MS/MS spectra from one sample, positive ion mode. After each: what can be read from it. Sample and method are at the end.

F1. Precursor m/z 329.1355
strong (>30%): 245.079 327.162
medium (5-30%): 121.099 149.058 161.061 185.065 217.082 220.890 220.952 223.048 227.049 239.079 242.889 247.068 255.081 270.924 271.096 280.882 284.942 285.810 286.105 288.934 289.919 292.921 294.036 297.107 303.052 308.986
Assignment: Ion formula probably C19H21O5+. A better scan would help confirm this. Some main peaks are unassigned, so the spectrum may be mixed. Observed at 357 s.

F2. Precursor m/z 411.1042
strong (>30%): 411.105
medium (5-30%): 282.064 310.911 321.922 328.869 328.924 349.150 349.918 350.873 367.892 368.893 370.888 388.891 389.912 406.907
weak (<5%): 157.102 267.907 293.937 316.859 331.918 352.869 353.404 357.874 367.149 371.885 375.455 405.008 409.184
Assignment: Ion formula probably C20H20NaO8+. A better scan would help confirm this. Observed at 361 s.

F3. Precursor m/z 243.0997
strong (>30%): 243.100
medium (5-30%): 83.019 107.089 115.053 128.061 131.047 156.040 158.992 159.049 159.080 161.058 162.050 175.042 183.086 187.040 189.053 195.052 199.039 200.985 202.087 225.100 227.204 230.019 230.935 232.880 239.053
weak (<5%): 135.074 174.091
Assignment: Composition C15H15O3+; not identified further. A better scan would help confirm this. Observed at 367 s.

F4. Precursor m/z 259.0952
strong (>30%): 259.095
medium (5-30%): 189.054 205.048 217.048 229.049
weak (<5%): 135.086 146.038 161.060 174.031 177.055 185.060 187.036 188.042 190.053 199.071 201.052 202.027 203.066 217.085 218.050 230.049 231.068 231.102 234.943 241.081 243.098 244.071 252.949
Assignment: Ion C15H15O4+, likely [M+H]+ of C15H14O4; structure open. Observed at 366 s.
Peak formulas, by exact mass: 161.060 C10H9O2+ (loss of C5H6O2); 177.055 C10H9O3+ (loss of C5H6O); 185.060 C12H9O2+ (loss of C3H6O2); 189.054 C11H9O3+ (loss of C4H6O); 205.048 C11H9O4+ (loss of C4H6); 217.048 C12H9O4+ (loss of C3H6); 217.085 C13H13O3+ (loss of C2H2O); 229.049 C13H9O4+ (loss of C2H6); 231.102 C14H15O3+ (loss of CO); 259.095 precursor

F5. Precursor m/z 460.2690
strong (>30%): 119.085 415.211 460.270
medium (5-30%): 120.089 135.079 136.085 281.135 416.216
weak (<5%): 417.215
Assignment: Ion formula probably C26H38NO6+. Observed at 366 s.
Peak formulas, by exact mass: 119.085 C9H11+; 135.079 C9H11O+; 415.211 C24H31O6+ (loss of C2H7N); 460.270 precursor

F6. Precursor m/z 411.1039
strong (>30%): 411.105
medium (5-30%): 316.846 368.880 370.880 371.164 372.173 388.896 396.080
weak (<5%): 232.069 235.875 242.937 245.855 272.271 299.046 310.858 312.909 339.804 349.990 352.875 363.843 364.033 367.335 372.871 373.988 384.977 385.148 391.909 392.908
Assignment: Ion formula probably C20H20NaO8+. A better scan would help confirm this. Observed at 360 s.

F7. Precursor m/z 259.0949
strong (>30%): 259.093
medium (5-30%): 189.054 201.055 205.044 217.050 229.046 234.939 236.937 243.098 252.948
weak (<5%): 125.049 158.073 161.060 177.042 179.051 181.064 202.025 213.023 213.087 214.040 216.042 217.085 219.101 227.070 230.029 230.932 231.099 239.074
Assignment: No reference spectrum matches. Formula: undetermined. Precursor loses CO to 231.099, C2H2O to 217.085. Observed at 364 s.

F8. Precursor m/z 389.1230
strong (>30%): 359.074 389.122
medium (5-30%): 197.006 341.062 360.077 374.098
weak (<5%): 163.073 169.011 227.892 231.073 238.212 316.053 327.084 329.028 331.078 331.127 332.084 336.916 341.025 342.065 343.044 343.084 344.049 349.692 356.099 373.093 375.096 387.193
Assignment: Ion C20H21O8+, likely [M+H]+ of C20H20O8; structure open. A better scan would help confirm this. Observed at 358 s.
Peak formulas, by exact mass: 331.078 C17H15O7+ (loss of C3H6O); 341.062 C18H13O7+ (loss of C2H8O); 359.074 C18H15O8+ (loss of C2H6); 373.093 C19H17O8+ (loss of CH4); 389.122 precursor

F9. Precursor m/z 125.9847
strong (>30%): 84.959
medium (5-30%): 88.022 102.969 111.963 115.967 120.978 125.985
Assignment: Likely inorganic or metal-containing ion. A better scan would help confirm this. Observed at 354 s.

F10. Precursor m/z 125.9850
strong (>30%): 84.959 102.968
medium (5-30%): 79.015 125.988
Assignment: Probably not a sample metabolite as such: calcium adduct ion, CaC3H4NO2+. A better scan would help confirm this. Observed at 368 s.

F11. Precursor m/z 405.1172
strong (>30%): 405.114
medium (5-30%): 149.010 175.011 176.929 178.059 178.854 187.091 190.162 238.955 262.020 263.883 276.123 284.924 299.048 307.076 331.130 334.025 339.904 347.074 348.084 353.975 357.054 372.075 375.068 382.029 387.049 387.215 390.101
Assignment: Ion formula probably C20H21O9+. A better scan would help confirm this. Observed at 359 s.

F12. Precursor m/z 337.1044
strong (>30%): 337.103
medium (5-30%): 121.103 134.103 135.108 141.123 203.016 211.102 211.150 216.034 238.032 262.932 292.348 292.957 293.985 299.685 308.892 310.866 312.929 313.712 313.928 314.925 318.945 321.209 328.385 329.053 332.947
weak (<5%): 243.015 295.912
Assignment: Composition C18H18NaO5+; not identified further. This ion alone may not settle the call. Observed at 363 s.

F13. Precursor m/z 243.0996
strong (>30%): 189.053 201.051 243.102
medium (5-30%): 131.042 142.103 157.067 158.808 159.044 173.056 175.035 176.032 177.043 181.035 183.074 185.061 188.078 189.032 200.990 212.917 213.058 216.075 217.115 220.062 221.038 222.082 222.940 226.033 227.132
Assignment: Composition C15H15O3+; not identified further. A better scan would help confirm this. Observed at 363 s.

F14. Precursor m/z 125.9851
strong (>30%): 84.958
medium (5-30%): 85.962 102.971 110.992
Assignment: Probably not a sample metabolite as such: calcium adduct ion, CaC3H4NO2+. A better scan would help confirm this. Observed at 371 s.

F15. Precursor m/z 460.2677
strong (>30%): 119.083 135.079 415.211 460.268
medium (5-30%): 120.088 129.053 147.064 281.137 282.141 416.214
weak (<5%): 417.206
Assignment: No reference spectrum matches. Ranked ion formulas (unconfirmed): C24H39NNaO6+ (score 0.11, explains 71%). Precursor loses C2H7N to 415.211. Observed at 364 s.

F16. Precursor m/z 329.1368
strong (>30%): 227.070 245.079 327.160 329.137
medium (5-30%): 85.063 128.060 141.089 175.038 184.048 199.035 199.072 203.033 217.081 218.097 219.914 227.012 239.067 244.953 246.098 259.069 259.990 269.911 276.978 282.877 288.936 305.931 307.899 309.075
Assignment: Ion C19H21O5+, likely [M+H]+ of C19H20O5; structure open. A better scan would help confirm this. Observed at 355 s.
Peak formulas, by exact mass: 85.063 C5H9O+; 175.038 C10H7O3+ (loss of C9H14O2); 203.033 C11H7O4+ (loss of C8H14O); 227.070 C14H11O3+ (loss of C5H10O2); 245.079 C14H13O4+ (loss of C5H8O); 329.137 precursor

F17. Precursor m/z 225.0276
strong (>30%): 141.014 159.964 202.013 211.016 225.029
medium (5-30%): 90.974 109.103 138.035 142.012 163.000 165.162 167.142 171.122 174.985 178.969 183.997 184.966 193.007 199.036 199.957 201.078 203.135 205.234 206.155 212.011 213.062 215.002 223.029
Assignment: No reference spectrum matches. Formula: undetermined. Observed at 369 s.

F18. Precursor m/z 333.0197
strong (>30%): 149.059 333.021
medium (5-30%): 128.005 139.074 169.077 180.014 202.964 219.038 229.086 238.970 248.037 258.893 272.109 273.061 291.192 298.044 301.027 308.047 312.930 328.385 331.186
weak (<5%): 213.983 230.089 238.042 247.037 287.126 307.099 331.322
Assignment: Ion formula probably C14H9ClF2N2NaO2+. A better scan would help confirm this. Observed at 370 s.

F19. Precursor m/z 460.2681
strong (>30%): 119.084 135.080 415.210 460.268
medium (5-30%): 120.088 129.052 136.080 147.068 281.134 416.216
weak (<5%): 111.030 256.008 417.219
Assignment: Ion formula probably C26H38NO6+. Observed at 367 s.
Peak formulas, by exact mass: 119.084 C9H11+; 135.080 C9H11O+; 415.210 C24H31O6+ (loss of C2H7N); 460.268 precursor

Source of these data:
Organism or sample type: Citrus sinensis
Instrument: maXis 4G
Preparation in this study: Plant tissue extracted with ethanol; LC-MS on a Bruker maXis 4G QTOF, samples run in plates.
Genotype: rootstock: Cleopatra Mandarin
Hlb disease rating: 4
Strain: Temple
Material: Roots
Data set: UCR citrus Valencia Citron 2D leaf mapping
